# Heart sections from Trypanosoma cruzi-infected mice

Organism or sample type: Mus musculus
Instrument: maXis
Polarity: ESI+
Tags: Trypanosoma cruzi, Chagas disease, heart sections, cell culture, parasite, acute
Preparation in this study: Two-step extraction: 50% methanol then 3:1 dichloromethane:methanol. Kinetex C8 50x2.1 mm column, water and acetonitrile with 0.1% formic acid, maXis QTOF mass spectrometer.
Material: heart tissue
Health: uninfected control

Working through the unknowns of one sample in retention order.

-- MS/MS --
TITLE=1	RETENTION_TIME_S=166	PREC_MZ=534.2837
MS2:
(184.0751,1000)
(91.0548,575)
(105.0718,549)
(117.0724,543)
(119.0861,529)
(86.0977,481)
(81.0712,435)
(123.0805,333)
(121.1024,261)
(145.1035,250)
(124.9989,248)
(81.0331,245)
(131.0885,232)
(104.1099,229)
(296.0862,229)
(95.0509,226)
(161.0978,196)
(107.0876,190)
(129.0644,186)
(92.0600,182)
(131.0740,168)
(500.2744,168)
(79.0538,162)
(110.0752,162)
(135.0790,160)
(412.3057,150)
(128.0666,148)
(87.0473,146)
Small ions: 121.1024 C9H13+, 119.0861 C9H11+, 95.0509 C6H7O+, 91.0548 C7H7+, 86.0977 C5H12N+, 81.0712 C6H9+.

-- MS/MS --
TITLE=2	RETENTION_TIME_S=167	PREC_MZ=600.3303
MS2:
(184.0752,1000)
(86.0990,344)
(125.0013,248)
(104.1083,146) = C5H14NO+
(185.0802,96)
The ion is C30H51NO9P+. Class: Glycerophospholipids. A better scan would help confirm this.

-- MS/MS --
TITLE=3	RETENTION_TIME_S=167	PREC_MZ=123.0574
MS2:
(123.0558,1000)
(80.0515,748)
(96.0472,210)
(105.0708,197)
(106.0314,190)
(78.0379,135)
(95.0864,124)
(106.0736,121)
Mass differences fit NH3 to 106.0314, HCN to 96.0472, HNCO to 80.0515.

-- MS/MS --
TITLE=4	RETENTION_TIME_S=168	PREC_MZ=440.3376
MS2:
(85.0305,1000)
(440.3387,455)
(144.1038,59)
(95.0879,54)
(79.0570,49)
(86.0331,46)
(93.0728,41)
The ion is C25H46NO5+. A better scan would help confirm this. Some main peaks are unassigned, so the spectrum may be mixed.

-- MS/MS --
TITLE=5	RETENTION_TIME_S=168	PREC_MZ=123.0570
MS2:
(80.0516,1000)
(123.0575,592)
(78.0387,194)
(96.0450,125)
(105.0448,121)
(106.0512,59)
Best ion formula, uncertain: C4H12O2P+. May be an in-source fragment. Some main peaks are unassigned, so the spectrum may be mixed.

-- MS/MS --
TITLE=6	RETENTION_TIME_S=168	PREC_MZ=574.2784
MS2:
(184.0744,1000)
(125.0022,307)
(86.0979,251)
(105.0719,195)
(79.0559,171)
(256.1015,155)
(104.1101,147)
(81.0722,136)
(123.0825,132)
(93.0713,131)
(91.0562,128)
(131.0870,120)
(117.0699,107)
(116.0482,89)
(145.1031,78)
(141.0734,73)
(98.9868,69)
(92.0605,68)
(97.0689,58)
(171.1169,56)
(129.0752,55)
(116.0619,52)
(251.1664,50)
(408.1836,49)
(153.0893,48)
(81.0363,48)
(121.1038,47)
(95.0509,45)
Small ions: 93.0713 C7H9+, 86.0979 C5H12N+, 79.0559 C6H7+.

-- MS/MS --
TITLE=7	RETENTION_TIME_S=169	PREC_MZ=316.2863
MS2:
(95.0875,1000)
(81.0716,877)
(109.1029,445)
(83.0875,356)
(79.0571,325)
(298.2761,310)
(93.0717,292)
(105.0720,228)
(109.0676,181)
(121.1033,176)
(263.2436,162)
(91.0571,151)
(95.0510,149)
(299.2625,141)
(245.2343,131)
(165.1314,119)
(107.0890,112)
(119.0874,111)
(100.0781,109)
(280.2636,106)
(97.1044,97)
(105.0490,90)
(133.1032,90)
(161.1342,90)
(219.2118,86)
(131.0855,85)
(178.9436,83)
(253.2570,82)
The ion is C18H38NO3+. A better scan would help confirm this. Some main peaks are unassigned, so the spectrum may be mixed.

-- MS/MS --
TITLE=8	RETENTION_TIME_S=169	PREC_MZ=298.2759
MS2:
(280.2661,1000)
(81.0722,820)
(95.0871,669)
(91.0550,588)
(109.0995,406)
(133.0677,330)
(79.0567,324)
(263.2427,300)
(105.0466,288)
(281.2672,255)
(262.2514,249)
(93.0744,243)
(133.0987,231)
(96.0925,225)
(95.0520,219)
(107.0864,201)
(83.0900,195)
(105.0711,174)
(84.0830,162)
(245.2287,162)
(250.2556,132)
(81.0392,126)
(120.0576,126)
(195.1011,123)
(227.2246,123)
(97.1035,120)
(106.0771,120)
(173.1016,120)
Best ion formula, uncertain: C18H36NO2+. Some main peaks are unassigned, so the spectrum may be mixed.

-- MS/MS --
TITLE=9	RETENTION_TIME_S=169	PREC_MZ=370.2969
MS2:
(85.0302,1000) = C4H5O2+
(268.2646,233) = C17H34NO+
(370.2965,199) = C21H40NO4+ (precursor)
(81.0731,121)
(184.0761,112)
(84.0826,95) = C5H10N+
(91.0561,76)
(93.0749,68)
(269.2682,67)
(86.0345,58)
(123.0822,54) = C8H11O+
(109.1047,53)
(104.1095,49)
(154.0261,48)
(86.0976,48) = C5H12N+
(125.0040,46)
(144.1031,41) = C7H14NO2+
Best ion formula, uncertain: C21H40NO4+.

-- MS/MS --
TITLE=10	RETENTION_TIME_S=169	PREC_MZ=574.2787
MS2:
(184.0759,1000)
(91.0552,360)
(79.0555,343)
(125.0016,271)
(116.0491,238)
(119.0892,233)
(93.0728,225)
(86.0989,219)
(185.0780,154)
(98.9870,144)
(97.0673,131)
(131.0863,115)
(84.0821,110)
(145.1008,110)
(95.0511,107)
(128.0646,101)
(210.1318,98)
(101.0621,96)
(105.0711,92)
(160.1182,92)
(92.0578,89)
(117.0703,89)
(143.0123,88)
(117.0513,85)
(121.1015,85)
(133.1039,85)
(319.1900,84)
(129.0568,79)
Small ions: 131.0863 C10H11+, 117.0703 C9H9+, 84.0821 C5H10N+, 79.0555 C6H7+.

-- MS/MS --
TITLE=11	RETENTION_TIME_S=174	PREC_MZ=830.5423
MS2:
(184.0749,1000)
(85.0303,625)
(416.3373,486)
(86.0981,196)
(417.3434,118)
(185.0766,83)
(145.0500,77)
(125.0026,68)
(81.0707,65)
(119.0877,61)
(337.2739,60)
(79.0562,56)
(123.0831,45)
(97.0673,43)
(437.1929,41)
Small ions: 86.0981 C5H12N+, 81.0707 C6H9+.

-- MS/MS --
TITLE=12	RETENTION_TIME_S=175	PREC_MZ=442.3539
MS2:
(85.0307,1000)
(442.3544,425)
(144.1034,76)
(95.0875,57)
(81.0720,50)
Best ion formula, uncertain: C25H48NO5+. A better scan would help confirm this. Some main peaks are unassigned, so the spectrum may be mixed.

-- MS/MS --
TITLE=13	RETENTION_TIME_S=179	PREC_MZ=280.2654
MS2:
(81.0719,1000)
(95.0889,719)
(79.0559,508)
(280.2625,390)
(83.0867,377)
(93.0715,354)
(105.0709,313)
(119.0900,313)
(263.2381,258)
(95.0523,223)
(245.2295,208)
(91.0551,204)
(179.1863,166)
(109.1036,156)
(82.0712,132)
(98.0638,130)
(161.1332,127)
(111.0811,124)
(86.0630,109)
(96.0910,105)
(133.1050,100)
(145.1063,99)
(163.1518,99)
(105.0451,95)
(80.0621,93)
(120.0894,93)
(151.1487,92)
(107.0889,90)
The ion is C18H34NO+. A better scan would help confirm this. Some main peaks are unassigned, so the spectrum may be mixed.

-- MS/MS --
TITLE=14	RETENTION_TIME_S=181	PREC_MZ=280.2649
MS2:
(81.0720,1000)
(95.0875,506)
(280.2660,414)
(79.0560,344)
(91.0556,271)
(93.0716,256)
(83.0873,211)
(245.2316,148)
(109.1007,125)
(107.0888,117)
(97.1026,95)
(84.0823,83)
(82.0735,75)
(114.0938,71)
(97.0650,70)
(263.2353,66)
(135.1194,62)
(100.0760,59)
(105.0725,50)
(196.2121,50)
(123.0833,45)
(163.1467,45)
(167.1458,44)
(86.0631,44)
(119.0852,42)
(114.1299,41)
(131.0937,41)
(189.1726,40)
The ion is C18H34NO+.

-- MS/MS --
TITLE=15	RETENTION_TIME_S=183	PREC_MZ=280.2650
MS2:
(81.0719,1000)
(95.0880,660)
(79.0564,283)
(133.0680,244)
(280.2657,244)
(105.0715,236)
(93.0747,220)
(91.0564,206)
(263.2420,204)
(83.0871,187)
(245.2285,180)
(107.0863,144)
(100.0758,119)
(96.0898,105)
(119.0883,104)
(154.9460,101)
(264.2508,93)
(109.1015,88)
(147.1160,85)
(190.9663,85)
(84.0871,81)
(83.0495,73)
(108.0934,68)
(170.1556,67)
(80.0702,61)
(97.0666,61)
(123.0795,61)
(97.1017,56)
The ion is C18H34NO+. A better scan would help confirm this. Some main peaks are unassigned, so the spectrum may be mixed.

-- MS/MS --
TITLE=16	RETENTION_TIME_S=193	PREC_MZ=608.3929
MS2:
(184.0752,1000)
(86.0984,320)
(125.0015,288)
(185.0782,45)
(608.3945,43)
Tentatively the lipid PC 22:1;O (C30H58NO9P, [M+H]+).

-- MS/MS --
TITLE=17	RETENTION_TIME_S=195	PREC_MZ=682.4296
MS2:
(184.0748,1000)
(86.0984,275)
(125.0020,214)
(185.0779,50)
Best ion formula, uncertain: C33H65NO11P+. Another ion of the same compound would help confirm this.

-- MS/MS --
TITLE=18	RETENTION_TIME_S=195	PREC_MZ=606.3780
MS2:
(184.0752,1000)
(86.0984,408)
(125.0016,370)
(606.3789,71) = C30H57NO9P+ (precursor)
(185.0784,59)
(98.9855,42) = H4O4P+
Tentatively the lipid PC 22:2;O (C30H56NO9P, [M+H]+).

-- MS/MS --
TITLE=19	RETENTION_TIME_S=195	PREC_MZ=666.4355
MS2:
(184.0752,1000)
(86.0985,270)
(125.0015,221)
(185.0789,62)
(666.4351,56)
Tentatively the lipid PC 25:1;O2 (C33H64NO10P, [M+H]+).
